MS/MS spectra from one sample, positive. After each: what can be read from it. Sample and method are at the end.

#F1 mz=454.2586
95.085, int 2 [C7H11+]
107.085, int 2 [C8H11+]
109.101, int 2 [C8H13+]
135.116, int 2 [C10H15+]
174.054, int 36 [C10H8NO2+]
175.057, int 4
184.073, int 3
191.179, int 6
192.065, int 2 [C10H10NO3+]
202.049, int 5 [C11H8NO3+]
204.065, int 5 [C11H10NO3+]
245.069, int 2
262.071, int 20 [C13H12NO5+ (C14H24 lost)]
263.076, int 5
366.242, int 2 [C24H32NO2+ (C3H4O3 lost)]
394.237, int 6 [C25H32NO3+ (C2H4O2 lost)]
395.243, int 2
412.247, int 6 [C25H34NO4+ (C2H2O lost)]
413.251, int 2
452.188, int 5
452.242, int 6
454.258, int 100 [C27H36NO5+ precursor]
ID: Tentative composition C27H36NO5+. Estimated probability 0.66. Retention time: 14.6 min.

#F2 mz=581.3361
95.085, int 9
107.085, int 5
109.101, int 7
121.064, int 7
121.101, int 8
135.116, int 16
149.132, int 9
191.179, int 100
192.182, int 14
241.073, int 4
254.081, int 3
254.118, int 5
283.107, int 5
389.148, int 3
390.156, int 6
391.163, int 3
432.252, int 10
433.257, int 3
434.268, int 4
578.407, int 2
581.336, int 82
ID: By mass alone: 121.101 C9H13+, 109.101 C8H13+, 95.085 C7H11+. Retention time: 14.9 min.

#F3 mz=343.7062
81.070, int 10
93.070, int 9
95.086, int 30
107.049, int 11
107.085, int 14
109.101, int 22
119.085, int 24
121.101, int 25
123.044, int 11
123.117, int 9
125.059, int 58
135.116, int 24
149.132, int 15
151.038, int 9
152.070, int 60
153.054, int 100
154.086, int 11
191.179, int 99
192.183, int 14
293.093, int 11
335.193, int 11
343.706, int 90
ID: By mass alone: 135.116 C10H15+, 123.117 C9H15+, 119.085 C9H11+, 109.101 C8H13+, 107.085 C8H11+, 95.086 C7H11+, 93.070 C7H9+, 81.070 C6H9+. Retention time: 13.7 min.

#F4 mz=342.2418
95.085, int 8 [C7H11+]
107.085, int 5 [C8H11+]
109.101, int 8 [C8H13+]
121.100, int 7 [C9H13+]
123.116, int 3
124.075, int 6 [C7H10NO+]
135.116, int 10 [C10H15+]
149.132, int 7 [C11H17+ (C11H15NO2 lost)]
152.070, int 100 [C8H10NO2+ (C14H22 lost)]
153.074, int 9
191.179, int 64
192.182, int 10
282.278, int 3
335.193, int 3
340.321, int 2
342.242, int 20 [C22H32NO2+ precursor]
ID: Likely formula C22H31NO2 ([M+H]+, ion C22H32NO2+). Estimated probability 0.88. Retention time: 14.1 min.

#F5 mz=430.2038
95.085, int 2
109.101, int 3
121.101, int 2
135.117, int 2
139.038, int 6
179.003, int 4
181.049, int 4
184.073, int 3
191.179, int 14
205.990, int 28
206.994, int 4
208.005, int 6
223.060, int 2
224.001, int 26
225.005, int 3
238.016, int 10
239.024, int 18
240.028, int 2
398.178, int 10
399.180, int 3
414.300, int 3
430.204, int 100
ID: Losses from the precursor: CH4O to 398.178. By mass alone: 135.117 C10H15+, 121.101 C9H13+, 109.101 C8H13+, 95.085 C7H11+. Candidate ion formulas, none certain: C18H33NNaO9+, score 0.09. Retention time: 14.6 min.

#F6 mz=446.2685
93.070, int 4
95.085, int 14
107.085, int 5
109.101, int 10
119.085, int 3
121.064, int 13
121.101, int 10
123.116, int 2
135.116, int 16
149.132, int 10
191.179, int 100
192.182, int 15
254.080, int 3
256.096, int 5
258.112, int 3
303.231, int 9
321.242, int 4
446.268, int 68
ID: Candidate ion formulas, none certain: C29H36NO3+, score 0.52. Top candidate: [M+H]+ of C29H35NO3. Under C29H36NO3+: peaks explained: 303.231 C20H31O2+, 256.096 C15H14NO3+, 149.132 C11H17+, 135.116 C10H15+, 121.101 C9H13+, 121.064 C8H9O+, 109.101 C8H13+, 107.085 C8H11+, 95.085 C7H11+. Retention time: 14.1 min.

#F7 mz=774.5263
86.096, int 2
184.072, int 100 [C5H15NO4P+]
185.076, int 6
583.315, int 2
774.526, int 21 [C41H77NO10P+ precursor]
ID: Tentatively the lipid PS 35:2 (C41H76NO10P, [M+H]+). Estimated probability 0.59. Retention time: 15.0 min.

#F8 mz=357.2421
81.070, int 10 [C6H9+]
95.085, int 18 [C7H11+]
107.085, int 8 [C8H11+]
109.101, int 16 [C8H13+]
119.085, int 6 [C9H11+]
121.101, int 9 [C9H13+]
123.117, int 12 [C9H15+]
135.117, int 10 [C10H15+]
137.132, int 6 [C10H17+]
138.090, int 7
149.132, int 7 [C11H17+]
165.054, int 100 [C9H9O3+ (C14H24 lost)]
166.057, int 10
166.086, int 97
167.089, int 11
179.069, int 16 [C10H11O3+ (C13H22 lost)]
187.075, int 6 [C12H11O2+ (C11H22O lost)]
191.179, int 41
193.085, int 6 [C11H13O3+ (C12H20 lost)]
207.100, int 6 [C12H15O3+ (C11H18 lost)]
232.132, int 5
357.242, int 97 [C23H33O3+ precursor]
ID: Likely formula C23H32O3 ([M+H]+, ion C23H33O3+). Estimated probability 0.84. Retention time: 14.5 min.

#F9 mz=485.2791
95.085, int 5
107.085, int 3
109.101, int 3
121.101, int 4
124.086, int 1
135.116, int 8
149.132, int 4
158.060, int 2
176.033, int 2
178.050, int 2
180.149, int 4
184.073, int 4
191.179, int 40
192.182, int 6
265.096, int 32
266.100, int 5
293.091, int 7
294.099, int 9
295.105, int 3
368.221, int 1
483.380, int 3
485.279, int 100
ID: By mass alone: 149.132 C11H17+, 135.116 C10H15+, 121.101 C9H13+, 109.101 C8H13+, 95.085 C7H11+. Retention time: 14.5 min.

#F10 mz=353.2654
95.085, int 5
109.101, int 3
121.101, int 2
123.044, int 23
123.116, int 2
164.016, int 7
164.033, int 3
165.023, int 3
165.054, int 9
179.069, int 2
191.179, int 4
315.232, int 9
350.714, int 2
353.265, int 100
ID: Composition C19H38NaO4+; not identified further. This ion alone may not settle the call. Retention time: 14.0 min.

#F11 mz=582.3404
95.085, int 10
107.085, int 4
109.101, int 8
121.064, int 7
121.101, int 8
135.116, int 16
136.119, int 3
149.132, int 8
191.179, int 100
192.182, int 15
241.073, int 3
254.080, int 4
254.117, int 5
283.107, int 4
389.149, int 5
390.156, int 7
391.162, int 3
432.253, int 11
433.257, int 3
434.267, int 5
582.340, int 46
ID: By mass alone: 135.116 C10H15+, 121.101 C9H13+, 109.101 C8H13+, 95.085 C7H11+. Retention time: 14.9 min.

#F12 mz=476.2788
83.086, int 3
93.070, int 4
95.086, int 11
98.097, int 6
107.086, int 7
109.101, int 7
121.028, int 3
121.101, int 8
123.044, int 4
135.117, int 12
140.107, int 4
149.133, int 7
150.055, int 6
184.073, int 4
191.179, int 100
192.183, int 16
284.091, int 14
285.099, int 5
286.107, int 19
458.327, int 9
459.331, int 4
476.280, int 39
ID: By mass alone: 149.133 C11H17+, 135.117 C10H15+, 121.101 C9H13+, 109.101 C8H13+, 107.086 C8H11+, 98.097 C6H12N+, 95.086 C7H11+. Candidate ion formulas, none certain: C30H38NO4+, score 0.41. Retention time: 13.6 min.

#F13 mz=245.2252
95.085, int 8 [C7H11+ (C11H18 lost)]
105.070, int 6 [C8H9+ (C10H20 lost)]
107.086, int 8 [C8H11+ (C10H18 lost)]
109.101, int 6 [C8H13+ (C10H16 lost)]
119.085, int 11 [C9H11+ (C9H18 lost)]
121.101, int 8 [C9H13+ (C9H16 lost)]
123.116, int 5 [C9H15+ (C9H14 lost)]
133.101, int 9 [C10H13+ (C8H16 lost)]
135.116, int 4 [C10H15+ (C8H14 lost)]
147.116, int 8 [C11H15+ (C7H14 lost)]
175.147, int 11 [C13H19+ (C5H10 lost)]
189.164, int 9 [C14H21+ (C4H8 lost)]
243.232, int 5
245.226, int 100 [C18H29+ precursor]
ID: Tentative composition C18H29+. Estimated probability 0.80. Retention time: 14.4 min.
Ranked candidates: CCC=CC=C(C)C=CC1=C(C)CCCC1(C)C as [M+H]+ (0.29); octadeca-7,9,12,15-tetraen-6-ol, CCC=CCC=CCC=CC=CC(O)CCCCC as [M+H-H2O]+ (0.26); something else (0.45)

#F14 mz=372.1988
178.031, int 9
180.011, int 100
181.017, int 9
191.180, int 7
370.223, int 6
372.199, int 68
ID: Candidate ion formulas, none certain: C22H30NO2S+, score 0.61. Top candidate: [M+H]+ of C22H29NO2S. Under C22H30NO2S+: fragments: 180.011 C8H6NO2S+, 178.031 C9H8NOS+. Retention time: 14.9 min.

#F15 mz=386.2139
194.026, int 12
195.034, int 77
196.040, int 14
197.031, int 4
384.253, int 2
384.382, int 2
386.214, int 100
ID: Candidate ion formulas, none certain: C23H32NO2S+, score 0.31. Retention time: 14.5 min.

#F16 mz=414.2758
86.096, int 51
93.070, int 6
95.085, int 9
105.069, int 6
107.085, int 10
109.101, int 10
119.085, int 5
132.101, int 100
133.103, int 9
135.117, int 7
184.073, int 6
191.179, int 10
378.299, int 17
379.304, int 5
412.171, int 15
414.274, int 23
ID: Losses from the precursor: HCl to 378.299. By mass alone: 135.117 C10H15+, 119.085 C9H11+, 109.101 C8H13+, 107.085 C8H11+, 105.069 C8H9+, 95.085 C7H11+, 93.070 C7H9+, 86.096 C5H12N+. Candidate ion formulas, none certain: C22H41NO4P+, score 0.47. Retention time: 14.2 min.

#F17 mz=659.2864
121.101, int 3 [C9H13+]
184.073, int 6 [C9H12O4+•]
191.179, int 25
192.183, int 5
343.706, int 8
344.208, int 4
463.258, int 7
464.261, int 9
466.258, int 4
507.476, int 6
656.435, int 9
657.436, int 6
659.287, int 100 [C33H50NaO8P2+ precursor]
ID: Likely formula C33H50O8P2 ([M+Na]+, ion C33H50NaO8P2+). This ion alone may not settle the call. Estimated probability 0.73. Retention time: 15.0 min.

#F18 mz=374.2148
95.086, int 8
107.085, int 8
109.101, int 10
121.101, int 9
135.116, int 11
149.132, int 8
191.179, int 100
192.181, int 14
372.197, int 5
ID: By mass alone: 149.132 C11H17+, 135.116 C10H15+, 121.101 C9H13+, 109.101 C8H13+, 95.086 C7H11+. Candidate ion formulas, none certain: C22H32NO2S+, score 0.39. Retention time: 14.7 min.

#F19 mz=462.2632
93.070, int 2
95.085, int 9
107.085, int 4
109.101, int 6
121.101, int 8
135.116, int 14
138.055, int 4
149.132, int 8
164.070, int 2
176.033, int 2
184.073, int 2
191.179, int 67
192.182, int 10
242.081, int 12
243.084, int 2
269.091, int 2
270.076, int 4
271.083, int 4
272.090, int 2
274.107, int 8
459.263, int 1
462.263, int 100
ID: Candidate ion formulas, none certain: C29H36NO4+, score 0.65. Top candidate: [M+H]+ of C29H35NO4. Under C29H36NO4+: main product ions: 274.107 C15H16NO4+, 270.076 C15H12NO4+, 242.081 C14H12NO3+, 149.132 C11H17+, 138.055 C7H8NO2+, 135.116 C10H15+, 121.101 C9H13+, 109.101 C8H13+, 107.085 C8H11+, 95.085 C7H11+. Retention time: 13.7 min.

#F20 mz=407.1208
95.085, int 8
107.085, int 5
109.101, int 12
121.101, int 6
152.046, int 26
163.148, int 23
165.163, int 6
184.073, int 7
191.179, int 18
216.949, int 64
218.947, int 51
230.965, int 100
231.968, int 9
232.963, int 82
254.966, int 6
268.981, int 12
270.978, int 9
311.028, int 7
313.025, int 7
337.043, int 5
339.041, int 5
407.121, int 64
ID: By mass alone: 165.163 C12H21+, 163.148 C12H19+, 121.101 C9H13+, 109.101 C8H13+, 107.085 C8H11+, 95.085 C7H11+. Retention time: 13.7 min.

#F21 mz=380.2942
81.070, int 4 [C6H9+]
95.086, int 9 [C7H11+]
107.085, int 7 [C8H11+]
109.101, int 7 [C8H13+]
121.100, int 6 [C9H13+]
123.117, int 3
135.116, int 11 [C10H15+]
149.132, int 7 [C11H17+]
157.100, int 5 [C12H13+]
173.083, int 6
188.107, int 94 [C12H14NO+ (C14H24 lost)]
189.110, int 11
191.179, int 25
192.182, int 4
195.116, int 4 [C15H15+ (C11H23NO lost)]
209.133, int 4 [C16H17+ (C10H21NO lost)]
215.143, int 3
227.143, int 3
230.154, int 4 [C15H20NO+ (C11H18 lost)]
363.304, int 16
364.309, int 4
380.294, int 100 [C26H38NO+ precursor]
ID: Likely formula C26H37NO ([M+H]+, ion C26H38NO+). Estimated probability 0.72. Retention time: 14.0 min.

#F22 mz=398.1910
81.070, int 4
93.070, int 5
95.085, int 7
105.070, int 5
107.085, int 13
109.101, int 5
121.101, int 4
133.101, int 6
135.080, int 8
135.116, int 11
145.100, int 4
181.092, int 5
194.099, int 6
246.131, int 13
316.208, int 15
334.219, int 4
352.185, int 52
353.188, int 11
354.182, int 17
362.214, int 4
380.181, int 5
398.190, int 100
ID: Losses from the precursor: H2O to 380.181, CH2O2 to 352.185. By mass alone: 133.101 C10H13+, 121.101 C9H13+, 109.101 C8H13+, 107.085 C8H11+, 105.070 C8H9+, 95.085 C7H11+, 93.070 C7H9+, 81.070 C6H9+. Retention time: 14.2 min.

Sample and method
Source: Smenospongia (sponge)
Preparation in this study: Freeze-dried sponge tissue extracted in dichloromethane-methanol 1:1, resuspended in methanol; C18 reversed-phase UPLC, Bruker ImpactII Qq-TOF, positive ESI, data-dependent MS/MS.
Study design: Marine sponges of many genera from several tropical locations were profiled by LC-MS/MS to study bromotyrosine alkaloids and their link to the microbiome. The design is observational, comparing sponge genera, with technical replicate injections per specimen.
Run details: method: C18 reversed phase, positive ESI, Bruker ImpactII Qq-TOF; material: frozen sponge tissue; setting: Florida Keys; extract: dichloromethane-methanol (1:1)
Title: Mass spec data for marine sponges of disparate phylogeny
Keywords: Marine sponge, Natural products
MassIVE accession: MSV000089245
